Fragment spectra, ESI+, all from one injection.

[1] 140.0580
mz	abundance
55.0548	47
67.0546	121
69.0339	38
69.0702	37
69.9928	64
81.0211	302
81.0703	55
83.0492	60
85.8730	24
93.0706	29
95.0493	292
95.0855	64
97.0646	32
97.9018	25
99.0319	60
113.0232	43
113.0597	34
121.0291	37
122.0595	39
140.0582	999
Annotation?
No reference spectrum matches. No confident formula. Fragments with one fitting formula: 69.0339 C4H5O+, 67.0546 C5H7+. Observed at 0.1 min.

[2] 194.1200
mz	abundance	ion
58.0656	160	C3H8N+
59.0736	7
82.9331	6
84.9598	7
87.0441	8
89.0598	135
107.0490	26	C7H7O+ (loss of C4H9NO)
107.0701	7
133.0859	40
135.0441	530	C8H7O2+ (loss of C3H9N)
136.0477	27
141.9710	18
142.9785	21
170.9136	7
170.9740	31
188.9246	20
194.1177	999	C11H16NO2+ (precursor)
Annotation?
Likely formula C11H15NO2 ([M+H]+, ion C11H16NO2+). Confidence 0.84. Observed at 0.2 min.
Possible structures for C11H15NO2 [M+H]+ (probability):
- Butyl 4-aminobenzoate, CCCCOC(=O)c1ccc(N)cc1 20%
- pentyl pyridine-4-carboxylate, CCCCCOC(=O)c1ccncc1 4%
- something else 76%

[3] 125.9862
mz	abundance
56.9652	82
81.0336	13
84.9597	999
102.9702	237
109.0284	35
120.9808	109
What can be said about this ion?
Probably not a sample metabolite as such: calcium adduct ion, CaC3H4NO2+. Confidence 0.65. Observed at 0.2 min.

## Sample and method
Acquired on: Q Exactive
Study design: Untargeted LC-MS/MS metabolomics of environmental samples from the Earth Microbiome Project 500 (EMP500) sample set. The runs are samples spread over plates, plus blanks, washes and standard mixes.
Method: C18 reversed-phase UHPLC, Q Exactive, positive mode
Run type: blank
Study: EMP 500 Metabolomics
Repository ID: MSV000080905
